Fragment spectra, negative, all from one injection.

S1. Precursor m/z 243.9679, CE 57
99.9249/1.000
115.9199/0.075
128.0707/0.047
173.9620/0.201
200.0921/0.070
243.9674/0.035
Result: Reads as inorganic or metal-containing ion. Elutes at 0.9 min.

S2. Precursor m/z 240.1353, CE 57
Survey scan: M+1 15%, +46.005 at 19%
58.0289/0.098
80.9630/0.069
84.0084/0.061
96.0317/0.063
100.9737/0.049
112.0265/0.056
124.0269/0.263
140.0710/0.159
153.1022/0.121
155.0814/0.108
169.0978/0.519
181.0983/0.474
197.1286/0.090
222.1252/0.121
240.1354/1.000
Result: Tentatively CC(C)CC1NC(=O)C(CCC(N)=O)NC1=O or a related isomer (C11H19N3O3, [M-H]-). Likely class: Carboxylic acids and derivatives. Elutes at 0.9 min.
Possible structures for C11H19N3O3 [M-H]- (probability): 0.52 CC(C)CC1NC(=O)C(CCC(N)=O)NC1=O; 0.03 3-(5-butan-2-yl-3,6-dioxopiperazin-2-yl)propanamide, CCC(C)C1NC(=O)C(CCC(N)=O)NC1=O (in silico); 0.45 none of these
Fragment ions: 240.1354 = C11H18N3O3- (precursor); 222.1252 = C11H16N3O2- (H2O lost); 197.1286 = C10H17N2O2- (HNCO lost); 181.0983 = C9H13N2O2- (C2H5NO lost); 169.0978 = C8H13N2O2- (C3H5NO lost); 155.0814 = C7H11N2O2- (C4H7NO lost); 153.1022 = C8H13N2O- (C3H5NO2 lost); 140.0710 = C7H10NO2-; 84.0084 = C3H2NO2-; 58.0289 = C2H4NO-

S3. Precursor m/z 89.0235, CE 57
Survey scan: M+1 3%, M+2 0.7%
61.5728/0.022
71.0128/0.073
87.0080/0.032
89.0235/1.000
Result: Ion C3H5O3-, likely [M-H]- of C3H6O3; structure open. This scan alone may not settle the call. Elutes at 1.0 min.
Possible structures for C3H6O3 [M-H]- (probability): 0.13 Lactic acid, CC(O)C(=O)O; 0.08 Dihydroxyacetone, O=C(CO)CO; 0.03 1-hydroperoxyprop-2-en-1-ol, C=CC(O)OO; 0.76 none of these
Fragment ions: 89.0235 = C3H5O3- (precursor); 71.0128 = C3H3O2- (H2O lost)

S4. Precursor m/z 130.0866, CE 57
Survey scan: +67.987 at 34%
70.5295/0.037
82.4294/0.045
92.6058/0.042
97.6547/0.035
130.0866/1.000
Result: Tentative composition C6H12NO2-. This scan alone may not settle the call. Elutes at 1.0 min.

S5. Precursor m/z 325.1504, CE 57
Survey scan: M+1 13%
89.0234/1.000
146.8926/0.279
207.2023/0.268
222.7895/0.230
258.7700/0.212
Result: Formula candidates: C13H25O9- 0.10. Elutes at 1.0 min.

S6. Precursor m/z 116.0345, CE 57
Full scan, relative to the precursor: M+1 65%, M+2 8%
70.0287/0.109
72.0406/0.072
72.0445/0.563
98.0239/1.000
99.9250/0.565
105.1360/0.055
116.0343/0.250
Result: Precursor loses H2O to 98.0239, CO2 to 72.0445, CH2O2 to 70.0287. Elutes at 1.0 min.

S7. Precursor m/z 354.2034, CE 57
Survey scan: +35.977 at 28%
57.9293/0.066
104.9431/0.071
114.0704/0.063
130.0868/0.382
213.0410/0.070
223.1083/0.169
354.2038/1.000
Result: Tentative composition C17H28N3O5-. Elutes at 1.0 min.
Fragment ions: 354.2038 = C17H28N3O5- (precursor); 223.1083 = C11H15N2O3-; 130.0868 = C6H12NO2-

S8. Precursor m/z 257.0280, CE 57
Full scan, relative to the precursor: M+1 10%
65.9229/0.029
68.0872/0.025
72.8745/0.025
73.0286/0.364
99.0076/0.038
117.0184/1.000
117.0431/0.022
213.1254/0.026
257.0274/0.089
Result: Tentative composition C10H9O8-. This scan alone may not settle the call. Elutes at 1.0 min.
Fragment ions: 257.0274 = C10H9O8- (precursor); 117.0184 = C4H5O4-; 73.0286 = C3H5O2-

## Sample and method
MS platform: Thermo Q Exactive HF hybrid Orbitrap
Sample metadata: run type: pooled QC; material: Media; chromatography: HILIC; ACQUITY UPLC BEH Amide (150 x 2.1mm,1.7um); factor: Pool; sample source: bacterial growth media
Title: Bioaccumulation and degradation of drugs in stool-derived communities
